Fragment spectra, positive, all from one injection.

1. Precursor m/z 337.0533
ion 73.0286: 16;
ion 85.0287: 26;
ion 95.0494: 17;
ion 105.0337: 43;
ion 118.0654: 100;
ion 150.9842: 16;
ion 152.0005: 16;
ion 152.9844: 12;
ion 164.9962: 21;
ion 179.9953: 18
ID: Composition C13H14NaO9+; not identified further. Another ion of the same compound would help confirm this. Much of the strong signal is not assigned to this ion. Collision energy 50.

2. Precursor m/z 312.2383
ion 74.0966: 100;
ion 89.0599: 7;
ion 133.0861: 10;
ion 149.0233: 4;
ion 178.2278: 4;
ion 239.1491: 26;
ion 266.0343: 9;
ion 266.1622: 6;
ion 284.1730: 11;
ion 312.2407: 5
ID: Best ion formula, uncertain: C14H34NO6+. (p = 0.88). Collision energy 20.

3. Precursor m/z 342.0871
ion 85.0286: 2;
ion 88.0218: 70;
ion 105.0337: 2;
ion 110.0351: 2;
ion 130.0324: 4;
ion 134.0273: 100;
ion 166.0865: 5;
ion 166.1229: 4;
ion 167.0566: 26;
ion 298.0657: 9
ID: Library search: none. Tentative formulas, best first: C12H16N5O5S+ 0.81. If right, neutral C12H15N5O5S, [M+H]+. By mass alone: 167.0566 C6H7N4O2+. Collision energy 40.

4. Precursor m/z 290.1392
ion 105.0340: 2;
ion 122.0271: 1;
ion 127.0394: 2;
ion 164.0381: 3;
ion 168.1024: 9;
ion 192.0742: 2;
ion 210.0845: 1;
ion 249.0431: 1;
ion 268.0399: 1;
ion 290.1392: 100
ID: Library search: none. No confident formula. By mass alone: 168.1024 C9H14NO2+, 127.0394 C6H7O3+. Collision energy 15.

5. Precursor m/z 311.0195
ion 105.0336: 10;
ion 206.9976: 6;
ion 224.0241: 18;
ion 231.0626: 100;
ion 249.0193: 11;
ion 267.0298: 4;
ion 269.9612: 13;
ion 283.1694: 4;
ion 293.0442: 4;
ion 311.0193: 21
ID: Ion C11H12NaO7S+, likely [M+Na]+ of C11H12O7S; structure open. Another ion of the same compound would help confirm this. (p = 0.70). Collision energy 15.

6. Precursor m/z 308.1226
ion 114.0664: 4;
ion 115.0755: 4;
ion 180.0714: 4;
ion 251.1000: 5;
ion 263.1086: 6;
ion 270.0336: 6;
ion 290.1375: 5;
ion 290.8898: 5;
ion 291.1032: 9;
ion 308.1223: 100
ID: Composition C12H19N3NaO5+; not identified further. Another ion of the same compound would help confirm this. Collision energy 25.

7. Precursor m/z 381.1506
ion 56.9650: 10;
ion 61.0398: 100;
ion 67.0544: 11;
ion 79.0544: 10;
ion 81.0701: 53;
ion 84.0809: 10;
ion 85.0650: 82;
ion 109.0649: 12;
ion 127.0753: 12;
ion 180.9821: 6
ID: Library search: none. Tentative formulas, best first: C14H25N2O10+ 0.73. If right, neutral C14H24N2O10, [M+H]+. By mass alone: 127.0753 C7H11O2+, 109.0649 C7H9O+, 85.0650 C5H9O+, 81.0701 C6H9+, 67.0544 C5H7+. Collision energy 60.

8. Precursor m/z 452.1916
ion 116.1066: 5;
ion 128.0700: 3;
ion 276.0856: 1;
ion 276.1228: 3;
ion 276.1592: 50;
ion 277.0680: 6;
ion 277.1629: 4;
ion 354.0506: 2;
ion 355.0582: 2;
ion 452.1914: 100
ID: Fragments: 276.1592 C16H22NO3+, 276.1228 C15H18NO4+, 128.0700 C6H10NO2+, 116.1066 C6H14NO+. [M+H]+ of C22H29NO9; a weak lead is CC(C)NCC(O)COc1ccc(OC2OC(C(=O)O)C(O)C(O)C2O)c2ccccc12 or something close to it. Class: Organooxygen compounds. (p = 0.52). Collision energy 20.
Possible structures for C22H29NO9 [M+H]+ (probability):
- 52% CC(C)NCC(O)COc1ccc(OC2OC(C(=O)O)C(O)C(O)C2O)c2ccccc12
- 11% CC(C)NCC(COc1ccc(O)c2ccccc12)OC1OC(C(=O)O)C(O)C(O)C1O
- 37% other

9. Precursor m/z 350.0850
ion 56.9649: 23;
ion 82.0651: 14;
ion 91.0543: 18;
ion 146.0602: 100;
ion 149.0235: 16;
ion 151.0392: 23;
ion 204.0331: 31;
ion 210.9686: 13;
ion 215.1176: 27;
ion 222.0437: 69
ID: Likely Acetaminophen glucuronide, CC(=O)Nc1ccc(OC2OC(C(=O)O)C(O)C(O)C2O)cc1 or a close isomer (C14H17NO8, [M+Na]+). A better scan would help confirm this. (p = 0.87). Collision energy 60.
Possible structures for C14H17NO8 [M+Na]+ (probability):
- 31% Acetaminophen glucuronide, CC(=O)Nc1ccc(OC2OC(C(=O)O)C(O)C(O)C2O)cc1
- 7% CC(=O)Nc1ccccc1OC1OC(C(=O)O)C(O)C(O)C1O
- 62% other

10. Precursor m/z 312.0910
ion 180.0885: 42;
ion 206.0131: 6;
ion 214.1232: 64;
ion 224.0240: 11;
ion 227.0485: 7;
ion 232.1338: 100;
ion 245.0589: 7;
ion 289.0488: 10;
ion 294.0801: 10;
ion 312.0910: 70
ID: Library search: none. No confident formula. Mass differences fit SO3 to 232.1338. Collision energy 25.

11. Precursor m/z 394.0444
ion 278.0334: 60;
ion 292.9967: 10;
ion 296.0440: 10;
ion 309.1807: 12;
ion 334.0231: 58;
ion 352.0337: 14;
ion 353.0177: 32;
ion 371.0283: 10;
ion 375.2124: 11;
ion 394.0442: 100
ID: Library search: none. Tentative formulas, best first: C13H16NO11S+ 0.81. Assuming C13H16NO11S+: main product ions: 353.0177 C11H13O11S+, 352.0337 C11H14NO10S+, 334.0231 C11H12NO9S+, 278.0334 C9H12NO7S+. Mass differences fit C2H2O to 352.0337, C2H4O2 to 334.0231. Collision energy 10.

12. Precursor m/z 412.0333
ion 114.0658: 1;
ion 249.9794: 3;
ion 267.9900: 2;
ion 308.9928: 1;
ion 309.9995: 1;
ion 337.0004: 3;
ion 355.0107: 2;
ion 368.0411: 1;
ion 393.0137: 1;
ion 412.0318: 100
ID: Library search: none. No confident formula. Mass differences fit C2H5NO2 to 337.0004, C6H10O5 to 249.9794. Collision energy 10.

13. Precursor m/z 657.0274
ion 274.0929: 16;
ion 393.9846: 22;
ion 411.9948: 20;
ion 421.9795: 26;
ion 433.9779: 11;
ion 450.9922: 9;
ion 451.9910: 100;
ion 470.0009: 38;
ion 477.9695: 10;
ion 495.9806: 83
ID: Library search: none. No confident formula. Collision energy 25.

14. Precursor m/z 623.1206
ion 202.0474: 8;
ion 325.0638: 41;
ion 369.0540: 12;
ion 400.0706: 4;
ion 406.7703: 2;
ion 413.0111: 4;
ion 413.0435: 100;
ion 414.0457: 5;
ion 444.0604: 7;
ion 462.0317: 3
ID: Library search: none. Tentative formulas, best first: C22H27N2O19+ 0.18. Collision energy 15.

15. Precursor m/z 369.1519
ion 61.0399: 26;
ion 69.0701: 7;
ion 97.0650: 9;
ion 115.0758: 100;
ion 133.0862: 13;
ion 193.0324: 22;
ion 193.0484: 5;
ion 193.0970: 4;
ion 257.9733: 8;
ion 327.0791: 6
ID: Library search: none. No confident formula. By mass alone: 133.0862 C6H13O3+, 115.0758 C6H11O2+, 97.0650 C6H9O+, 69.0701 C5H9+. Collision energy 25.

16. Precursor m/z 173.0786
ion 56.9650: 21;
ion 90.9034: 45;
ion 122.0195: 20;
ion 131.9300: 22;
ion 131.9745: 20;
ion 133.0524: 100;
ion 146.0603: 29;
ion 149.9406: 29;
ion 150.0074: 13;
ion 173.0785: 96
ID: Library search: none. No confident formula. Collision energy 30.

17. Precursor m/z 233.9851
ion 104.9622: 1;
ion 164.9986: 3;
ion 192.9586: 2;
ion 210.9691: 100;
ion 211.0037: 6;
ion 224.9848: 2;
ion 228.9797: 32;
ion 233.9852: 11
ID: Likely inorganic or metal-containing ion. (p = 0.80). Collision energy 20.

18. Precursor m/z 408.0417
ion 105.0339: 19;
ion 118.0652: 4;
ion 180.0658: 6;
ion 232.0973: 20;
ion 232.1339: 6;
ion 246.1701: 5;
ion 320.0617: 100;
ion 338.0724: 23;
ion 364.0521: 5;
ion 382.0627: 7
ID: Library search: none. Tentative formulas, best first: C17H15ClN3O5S+ 0.12. Collision energy 20.

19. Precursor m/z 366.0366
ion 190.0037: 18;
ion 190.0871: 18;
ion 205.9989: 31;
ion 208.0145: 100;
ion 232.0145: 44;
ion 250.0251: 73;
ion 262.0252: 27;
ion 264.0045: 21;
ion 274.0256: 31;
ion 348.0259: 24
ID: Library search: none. No confident formula. Mass differences fit H2O to 348.0259, C6H8O6 to 190.0037. Collision energy 25.

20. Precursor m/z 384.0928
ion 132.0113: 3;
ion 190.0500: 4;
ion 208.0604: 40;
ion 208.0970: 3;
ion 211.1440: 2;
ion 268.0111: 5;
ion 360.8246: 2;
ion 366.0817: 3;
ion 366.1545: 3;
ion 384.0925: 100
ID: Fragment formulas: 366.0817 C16H16NO9+, 208.0970 C11H14NO3+, 208.0604 C10H10NO4+, 190.0500 C10H8NO3+. Ion C16H18NO10+, likely [M+H]+ of C16H17NO10; structure open. (p = 0.80). Collision energy 10.

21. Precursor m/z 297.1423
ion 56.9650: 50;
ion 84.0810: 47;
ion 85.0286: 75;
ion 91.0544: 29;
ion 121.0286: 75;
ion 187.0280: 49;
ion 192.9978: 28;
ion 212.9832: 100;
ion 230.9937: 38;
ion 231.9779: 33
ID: Composition C12H22N2NaO5+; not identified further. A better scan would help confirm this. Collision energy 60.

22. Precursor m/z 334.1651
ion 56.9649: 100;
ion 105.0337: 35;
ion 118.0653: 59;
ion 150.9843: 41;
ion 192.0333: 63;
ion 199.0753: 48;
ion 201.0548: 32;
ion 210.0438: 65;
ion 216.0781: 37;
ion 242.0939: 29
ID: Best ion formula, uncertain: C18H24NO5+. (p = 0.51). Collision energy 60.

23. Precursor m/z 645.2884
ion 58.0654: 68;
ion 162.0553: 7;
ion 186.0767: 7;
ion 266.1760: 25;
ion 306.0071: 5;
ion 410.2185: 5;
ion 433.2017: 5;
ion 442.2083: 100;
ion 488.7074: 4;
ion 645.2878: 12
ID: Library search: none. No confident formula. Mass differences fit C8H13NO5 to 442.2083. By mass alone: 58.0654 C3H8N+. Collision energy 25.

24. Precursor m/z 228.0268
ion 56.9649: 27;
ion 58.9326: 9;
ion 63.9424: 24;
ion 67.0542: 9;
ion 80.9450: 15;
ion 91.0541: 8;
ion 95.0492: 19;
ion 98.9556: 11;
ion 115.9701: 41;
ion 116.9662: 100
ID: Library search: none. No confident formula. Collision energy 80.

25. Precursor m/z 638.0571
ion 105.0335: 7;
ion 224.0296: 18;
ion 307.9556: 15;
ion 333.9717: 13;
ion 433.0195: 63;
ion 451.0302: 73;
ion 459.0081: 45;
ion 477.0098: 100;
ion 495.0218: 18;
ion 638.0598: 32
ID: Likely inorganic or metal-containing ion. A better scan would help confirm this. (p = 0.73). Collision energy 25.

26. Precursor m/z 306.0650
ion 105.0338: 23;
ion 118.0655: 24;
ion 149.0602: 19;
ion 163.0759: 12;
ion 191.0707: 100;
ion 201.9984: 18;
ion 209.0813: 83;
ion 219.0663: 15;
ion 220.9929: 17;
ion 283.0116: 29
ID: Best ion formula, uncertain: C11H16NO7S+. (p = 0.57). Collision energy 25.

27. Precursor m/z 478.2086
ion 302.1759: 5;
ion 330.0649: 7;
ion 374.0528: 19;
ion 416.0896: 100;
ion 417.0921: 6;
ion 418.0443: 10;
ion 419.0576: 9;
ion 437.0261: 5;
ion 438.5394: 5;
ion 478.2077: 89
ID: Best ion formula, uncertain: C24H32NO9+. A better scan would help confirm this. Collision energy 15.

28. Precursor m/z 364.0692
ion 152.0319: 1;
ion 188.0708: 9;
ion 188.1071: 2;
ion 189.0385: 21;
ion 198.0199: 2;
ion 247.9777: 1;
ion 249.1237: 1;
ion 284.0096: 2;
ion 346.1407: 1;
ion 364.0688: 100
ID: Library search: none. No confident formula. Collision energy 15.

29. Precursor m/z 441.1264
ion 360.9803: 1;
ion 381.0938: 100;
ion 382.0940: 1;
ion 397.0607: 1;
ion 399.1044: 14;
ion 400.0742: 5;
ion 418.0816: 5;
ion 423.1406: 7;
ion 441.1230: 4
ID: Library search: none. Tentative formulas, best first: C17H21N4O10+ 0.10. Collision energy 10.

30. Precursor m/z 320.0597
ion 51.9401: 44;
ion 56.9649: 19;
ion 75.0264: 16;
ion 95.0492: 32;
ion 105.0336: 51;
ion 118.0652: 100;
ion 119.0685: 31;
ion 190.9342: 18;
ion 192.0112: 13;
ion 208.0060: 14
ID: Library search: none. No confident formula. By mass alone: 118.0652 C8H8N+, 95.0492 C6H7O+. Collision energy 60.

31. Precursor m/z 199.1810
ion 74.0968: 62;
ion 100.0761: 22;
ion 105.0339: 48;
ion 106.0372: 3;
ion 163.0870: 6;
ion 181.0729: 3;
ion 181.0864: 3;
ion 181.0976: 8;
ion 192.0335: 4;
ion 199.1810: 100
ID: Best ion formula, uncertain: C11H23N2O+. The call may need more than this one scan. (p = 0.83). Collision energy 15.
Possible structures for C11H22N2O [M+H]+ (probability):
- 14% 3-cyclohexyl-1,1-diethylurea, CCN(CC)C(=O)NC1CCCCC1
- 86% other

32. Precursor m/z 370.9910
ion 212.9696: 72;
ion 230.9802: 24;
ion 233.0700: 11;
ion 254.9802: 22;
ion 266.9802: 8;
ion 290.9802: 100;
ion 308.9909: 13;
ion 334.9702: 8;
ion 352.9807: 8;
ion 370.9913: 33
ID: Likely inorganic or metal-containing ion. (p = 0.80). Collision energy 20.

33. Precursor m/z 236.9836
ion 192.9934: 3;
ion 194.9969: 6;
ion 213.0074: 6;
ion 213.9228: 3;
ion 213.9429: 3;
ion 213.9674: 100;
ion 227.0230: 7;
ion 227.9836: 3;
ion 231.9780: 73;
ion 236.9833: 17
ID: Likely inorganic or metal-containing ion. (p = 0.80). Collision energy 20.

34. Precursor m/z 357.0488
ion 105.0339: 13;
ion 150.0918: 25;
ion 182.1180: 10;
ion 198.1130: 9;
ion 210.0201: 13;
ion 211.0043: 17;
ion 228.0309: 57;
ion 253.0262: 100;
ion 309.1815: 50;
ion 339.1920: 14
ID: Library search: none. No confident formula. By mass alone: 150.0918 C9H12NO+. Collision energy 25.

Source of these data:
Study organism: Homo sapiens
Project: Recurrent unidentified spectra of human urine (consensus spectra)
